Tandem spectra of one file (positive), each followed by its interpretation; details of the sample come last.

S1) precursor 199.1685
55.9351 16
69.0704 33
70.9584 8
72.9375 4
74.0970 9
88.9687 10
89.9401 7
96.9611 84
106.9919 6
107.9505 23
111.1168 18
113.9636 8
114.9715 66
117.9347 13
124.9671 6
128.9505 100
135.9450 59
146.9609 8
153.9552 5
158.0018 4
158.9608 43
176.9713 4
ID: Ion formula probably C12H23O2+. Some main peaks are unassigned, so the spectrum may be mixed. RT 14.6 min.

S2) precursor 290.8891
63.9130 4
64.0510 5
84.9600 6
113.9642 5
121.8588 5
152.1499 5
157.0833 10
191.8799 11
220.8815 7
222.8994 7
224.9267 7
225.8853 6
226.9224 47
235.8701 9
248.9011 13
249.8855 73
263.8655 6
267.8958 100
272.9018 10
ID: Reads as inorganic or metal-containing ion. Estimated probability 0.80. RT 14.6 min.

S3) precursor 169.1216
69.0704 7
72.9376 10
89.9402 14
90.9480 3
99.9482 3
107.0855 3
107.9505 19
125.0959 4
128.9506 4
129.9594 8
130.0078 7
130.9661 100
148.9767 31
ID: Ion formula probably C10H17O2+. Some main peaks are unassigned, so the spectrum may be mixed. RT 14.6 min.

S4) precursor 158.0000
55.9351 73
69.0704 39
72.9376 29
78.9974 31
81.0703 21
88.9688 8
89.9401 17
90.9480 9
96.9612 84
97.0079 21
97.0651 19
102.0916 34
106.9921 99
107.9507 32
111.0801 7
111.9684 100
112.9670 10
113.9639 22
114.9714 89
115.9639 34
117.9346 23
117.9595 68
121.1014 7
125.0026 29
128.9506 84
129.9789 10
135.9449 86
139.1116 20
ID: Reads as inorganic or metal-containing ion. A better scan would help confirm this. Estimated probability 0.78. RT 14.6 min.

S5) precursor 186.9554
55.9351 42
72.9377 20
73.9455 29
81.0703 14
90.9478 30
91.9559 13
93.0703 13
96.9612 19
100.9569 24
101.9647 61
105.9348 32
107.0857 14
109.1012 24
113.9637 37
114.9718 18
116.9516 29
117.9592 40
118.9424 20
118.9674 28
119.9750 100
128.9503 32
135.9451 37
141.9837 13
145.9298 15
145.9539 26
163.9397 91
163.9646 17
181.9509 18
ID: Reads as inorganic or metal-containing ion. Estimated probability 0.80. RT 14.6 min.

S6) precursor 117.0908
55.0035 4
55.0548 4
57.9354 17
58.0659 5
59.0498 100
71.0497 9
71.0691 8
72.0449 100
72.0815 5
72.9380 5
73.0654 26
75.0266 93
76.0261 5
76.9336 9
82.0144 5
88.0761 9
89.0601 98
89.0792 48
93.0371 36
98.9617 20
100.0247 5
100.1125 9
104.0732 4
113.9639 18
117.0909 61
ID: Composition C6H13O2+; not identified further. Some main peaks are unassigned, so the spectrum may be mixed. RT 14.6 min.

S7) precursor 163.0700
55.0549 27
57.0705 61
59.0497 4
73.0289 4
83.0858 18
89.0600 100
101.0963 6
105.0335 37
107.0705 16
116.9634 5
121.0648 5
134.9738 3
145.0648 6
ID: By mass alone: 107.0705 C4H11O3+, 89.0600 C4H9O2+. Possible markers: 89.0600 (polyethylene glycol unit). No formula scored well. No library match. RT 14.6 min.

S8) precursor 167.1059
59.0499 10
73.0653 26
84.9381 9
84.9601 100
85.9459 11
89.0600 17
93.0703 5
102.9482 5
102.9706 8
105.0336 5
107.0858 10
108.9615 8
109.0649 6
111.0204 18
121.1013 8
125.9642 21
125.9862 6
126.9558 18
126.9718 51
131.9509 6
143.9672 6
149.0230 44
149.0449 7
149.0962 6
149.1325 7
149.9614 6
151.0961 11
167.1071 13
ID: Composition C10H15O2+; not identified further. A better scan would help confirm this. Some main peaks are unassigned, so the spectrum may be mixed. RT 14.6 min.

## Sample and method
The study covers: Bacteria, Fungi
MS platform: Q Exactive Plus
Setting: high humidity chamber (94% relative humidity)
Material: building material coupon swab
Data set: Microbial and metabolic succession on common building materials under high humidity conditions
